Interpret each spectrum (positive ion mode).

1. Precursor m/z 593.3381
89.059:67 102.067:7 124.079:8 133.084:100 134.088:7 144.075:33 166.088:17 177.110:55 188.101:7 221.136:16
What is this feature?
Ion formula probably C33H45N4O6+. A better scan would help confirm this. Estimated probability 0.62. tR 264 s.
Peak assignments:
- 102.067 C3H8N3O+
- 144.075 C5H10N3O2+
- 188.101 C7H14N3O3+
Ranked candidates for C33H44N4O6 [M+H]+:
- 0.26 Urobilinogen, CCC1=C(C)C(Cc2[nH]c(Cc3[nH]c(CC4NC(=O)C(C)=C4CC)c(C)c3CCC(=O)O)c(CCC(=O)O)c2C)NC1=O
- 0.74 none of these

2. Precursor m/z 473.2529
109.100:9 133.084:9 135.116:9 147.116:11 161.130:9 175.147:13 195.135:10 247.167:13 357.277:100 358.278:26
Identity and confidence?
Ion formula probably C24H41O7S+. A better scan would help confirm this. Some main peaks are unassigned, so the spectrum may be mixed. tR 314 s.

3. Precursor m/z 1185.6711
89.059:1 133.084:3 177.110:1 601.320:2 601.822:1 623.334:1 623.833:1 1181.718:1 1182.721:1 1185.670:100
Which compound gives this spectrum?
Ion formula probably C66H89N8O12+. This ion alone may not settle the call. tR 264 s.

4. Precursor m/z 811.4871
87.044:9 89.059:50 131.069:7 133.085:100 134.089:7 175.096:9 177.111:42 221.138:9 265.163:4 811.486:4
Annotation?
Fragments with one fitting formula: 89.059 C4H9O2+, 87.044 C4H7O2+. Possible markers: 89.059 (polyethylene glycol unit). tR 251 s.

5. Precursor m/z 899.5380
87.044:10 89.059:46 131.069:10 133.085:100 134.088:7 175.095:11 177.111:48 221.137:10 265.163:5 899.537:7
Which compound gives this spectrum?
Fragments with one fitting formula: 89.059 C4H9O2+, 87.044 C4H7O2+. Possible markers: 89.059 (polyethylene glycol unit). tR 255 s.

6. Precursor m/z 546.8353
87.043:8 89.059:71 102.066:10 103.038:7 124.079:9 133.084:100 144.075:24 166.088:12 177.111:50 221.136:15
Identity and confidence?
Fragments with one fitting formula: 144.075 C5H10N3O2+, 103.038 C4H7O3+, 89.059 C4H9O2+, 87.043 C4H7O2+. Possible markers: 89.059 (polyethylene glycol unit). tR 262 s.

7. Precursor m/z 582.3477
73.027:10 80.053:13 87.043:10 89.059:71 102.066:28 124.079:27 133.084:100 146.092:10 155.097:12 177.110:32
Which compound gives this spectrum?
Fragments with one fitting formula: 89.059 C4H9O2+, 87.043 C4H7O2+, 73.027 C3H5O2+. Possible markers: 89.059 (polyethylene glycol unit). tR 265 s.

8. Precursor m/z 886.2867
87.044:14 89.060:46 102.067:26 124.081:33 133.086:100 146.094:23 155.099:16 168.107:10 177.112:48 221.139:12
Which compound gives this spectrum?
Fragments with one fitting formula: 89.060 C4H9O2+, 87.044 C4H7O2+. Possible markers: 89.060 (polyethylene glycol unit). tR 299 s.

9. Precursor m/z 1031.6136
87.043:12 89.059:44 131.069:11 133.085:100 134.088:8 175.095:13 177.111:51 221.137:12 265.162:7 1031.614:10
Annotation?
Ion formula probably C46H95O24+. Estimated probability 0.62. tR 261 s.
Peak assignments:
- 87.043 C4H7O2+
- 89.059 C4H9O2+
- 131.069 C6H11O3+
- 133.085 C6H13O3+
- 175.095 C8H15O4+
- 177.111 C8H17O4+
- 221.137 C10H21O5+
- 265.162 C12H25O6+
- 1031.614 C46H95O24+ precursor
Ranked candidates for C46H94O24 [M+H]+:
- 0.30 OCCOCCOCCOCCOCCOCCOCCOCCOCCOCCOCCOCCOCCOCCOCCOCCOCCOCCOCCOCCOCCOCCOCCO
- 0.70 none of these

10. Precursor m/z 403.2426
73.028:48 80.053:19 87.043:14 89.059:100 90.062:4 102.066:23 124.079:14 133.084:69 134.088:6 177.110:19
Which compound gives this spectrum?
Fragments with one fitting formula: 89.059 C4H9O2+, 87.043 C4H7O2+, 73.028 C3H5O2+. Possible markers: 89.059 (polyethylene glycol unit). tR 266 s.

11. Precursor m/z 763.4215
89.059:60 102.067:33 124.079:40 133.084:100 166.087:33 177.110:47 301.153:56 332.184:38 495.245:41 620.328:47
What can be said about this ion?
Fragments with one fitting formula: 89.059 C4H9O2+. Possible markers: 89.059 (polyethylene glycol unit). tR 316 s.

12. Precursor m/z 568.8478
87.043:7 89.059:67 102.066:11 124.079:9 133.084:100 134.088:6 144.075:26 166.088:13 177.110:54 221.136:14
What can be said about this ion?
Fragments with one fitting formula: 144.075 C5H10N3O2+, 89.059 C4H9O2+, 87.043 C4H7O2+. Possible markers: 89.059 (polyethylene glycol unit). tR 263 s.

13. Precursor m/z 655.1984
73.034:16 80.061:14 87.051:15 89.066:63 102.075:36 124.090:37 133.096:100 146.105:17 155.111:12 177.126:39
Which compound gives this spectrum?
Fragments with one fitting formula: 133.096 C5H13N2O2+. tR 290 s.

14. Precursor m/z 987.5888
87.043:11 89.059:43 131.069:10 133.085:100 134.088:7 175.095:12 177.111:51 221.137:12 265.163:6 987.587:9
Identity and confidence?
Fragments with one fitting formula: 89.059 C4H9O2+, 87.043 C4H7O2+. Possible markers: 89.059 (polyethylene glycol unit). tR 258 s.

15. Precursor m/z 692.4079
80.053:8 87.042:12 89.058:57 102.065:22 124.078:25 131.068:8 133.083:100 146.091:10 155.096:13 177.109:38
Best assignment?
Fragments with one fitting formula: 89.058 C4H9O2+, 87.042 C4H7O2+. Possible markers: 89.058 (polyethylene glycol unit). tR 273 s.

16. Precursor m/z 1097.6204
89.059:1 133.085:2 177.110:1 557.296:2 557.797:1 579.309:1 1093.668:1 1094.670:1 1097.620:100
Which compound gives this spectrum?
Ion formula probably C48H98NaO25+. This ion alone may not settle the call. tR 262 s.

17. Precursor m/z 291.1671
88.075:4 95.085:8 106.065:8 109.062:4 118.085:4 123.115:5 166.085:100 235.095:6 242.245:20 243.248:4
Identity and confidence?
Fragments with one fitting formula: 106.065 C7H8N+. Tentative formulas, best first: C11H23N4O5+ (score 0.12, explains 79%). tR 325 s.

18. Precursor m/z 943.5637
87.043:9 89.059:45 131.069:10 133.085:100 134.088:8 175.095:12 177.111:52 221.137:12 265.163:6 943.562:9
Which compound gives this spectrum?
Ion formula probably C42H87O22+. Class: Organooxygen compounds. Estimated probability 0.77. tR 256 s.
Peak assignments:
- 87.043 C4H7O2+
- 89.059 C4H9O2+
- 131.069 C6H11O3+
- 133.085 C6H13O3+
- 175.095 C8H15O4+
- 177.111 C8H17O4+
- 221.137 C10H21O5+
- 265.163 C12H25O6+
- 943.562 C42H87O22+ precursor

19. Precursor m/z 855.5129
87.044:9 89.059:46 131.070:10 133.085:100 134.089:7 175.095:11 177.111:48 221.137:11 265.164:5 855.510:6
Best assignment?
Fragments with one fitting formula: 89.059 C4H9O2+, 87.044 C4H7O2+. Possible markers: 89.059 (polyethylene glycol unit). tR 252 s.

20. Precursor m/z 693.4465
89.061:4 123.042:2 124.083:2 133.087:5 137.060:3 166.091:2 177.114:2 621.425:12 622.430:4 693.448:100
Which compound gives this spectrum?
Fragments with one fitting formula: 89.061 C4H9O2+. Possible markers: 89.061 (polyethylene glycol unit). tR 351 s.

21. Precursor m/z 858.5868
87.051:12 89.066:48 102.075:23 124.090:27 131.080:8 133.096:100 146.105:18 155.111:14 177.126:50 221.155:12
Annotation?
Fragments with one fitting formula: 133.096 C5H13N2O2+, 131.080 C5H11N2O2+. tR 291 s.

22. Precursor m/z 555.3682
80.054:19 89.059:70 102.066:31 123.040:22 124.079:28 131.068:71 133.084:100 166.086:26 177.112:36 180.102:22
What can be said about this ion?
Fragments with one fitting formula: 89.059 C4H9O2+. Possible markers: 89.059 (polyethylene glycol unit). tR 324 s.

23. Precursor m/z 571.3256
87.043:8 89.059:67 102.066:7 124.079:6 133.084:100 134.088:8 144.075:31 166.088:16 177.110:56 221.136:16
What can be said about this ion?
Fragments with one fitting formula: 144.075 C5H10N3O2+, 89.059 C4H9O2+, 87.043 C4H7O2+. Possible markers: 89.059 (polyethylene glycol unit). tR 263 s.

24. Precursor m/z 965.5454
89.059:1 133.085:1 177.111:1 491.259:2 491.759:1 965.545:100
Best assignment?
C42H86NaO22+; most likely C42H86O22 as [M+Na]+. No structure assigned. This ion alone may not settle the call. Estimated probability 0.71. tR 256 s.
Peak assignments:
- 89.059 C4H9O2+
- 133.085 C6H13O3+
- 177.111 C8H17O4+
- 965.545 C42H86NaO22+ precursor

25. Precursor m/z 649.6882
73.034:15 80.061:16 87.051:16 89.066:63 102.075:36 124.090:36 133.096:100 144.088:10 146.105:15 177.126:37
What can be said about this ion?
Fragments with one fitting formula: 133.096 C5H13N2O2+. tR 291 s.

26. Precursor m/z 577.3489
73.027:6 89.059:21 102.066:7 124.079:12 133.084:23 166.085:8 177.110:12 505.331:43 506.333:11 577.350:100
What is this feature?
Fragments with one fitting formula: 89.059 C4H9O2+, 73.027 C3H5O2+. Possible markers: 89.059 (polyethylene glycol unit). tR 323 s.

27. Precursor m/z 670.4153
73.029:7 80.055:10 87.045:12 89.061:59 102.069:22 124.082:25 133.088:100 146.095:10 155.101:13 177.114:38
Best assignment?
Fragments with one fitting formula: 89.061 C4H9O2+, 87.045 C4H7O2+, 73.029 C3H5O2+. Possible markers: 89.061 (polyethylene glycol unit). tR 271 s.

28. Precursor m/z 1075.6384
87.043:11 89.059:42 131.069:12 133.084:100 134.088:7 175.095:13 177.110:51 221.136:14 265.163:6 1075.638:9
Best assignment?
Ion formula probably C48H99O25+. Estimated probability 0.82. tR 262 s.
Peak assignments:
- 87.043 C4H7O2+
- 89.059 C4H9O2+
- 131.069 C6H11O3+
- 133.084 C6H13O3+
- 175.095 C8H15O4+
- 177.110 C8H17O4+
- 221.136 C10H21O5+
- 265.163 C12H25O6+
- 1075.638 C48H99O25+ precursor

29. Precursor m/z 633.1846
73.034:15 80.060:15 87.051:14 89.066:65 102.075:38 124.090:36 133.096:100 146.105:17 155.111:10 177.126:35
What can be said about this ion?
Fragments with one fitting formula: 133.096 C5H13N2O2+. tR 290 s.

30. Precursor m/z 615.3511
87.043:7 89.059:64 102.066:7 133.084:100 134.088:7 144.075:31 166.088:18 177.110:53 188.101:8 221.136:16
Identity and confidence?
Fragments with one fitting formula: 144.075 C5H10N3O2+, 89.059 C4H9O2+, 87.043 C4H7O2+. Possible markers: 89.059 (polyethylene glycol unit). tR 266 s.

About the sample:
Source: Homo sapiens
MS platform: maXis
Study design: Untargeted LC-MS/MS of human fecal swab extracts to test swab collection and wash extraction for a feeding study. Samples are fecal swabs, run with extraction blanks and standard mixes.
Method: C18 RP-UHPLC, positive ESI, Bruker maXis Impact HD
Material: feces (swab extract)
Extract: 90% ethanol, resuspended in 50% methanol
Dataset: feeding study
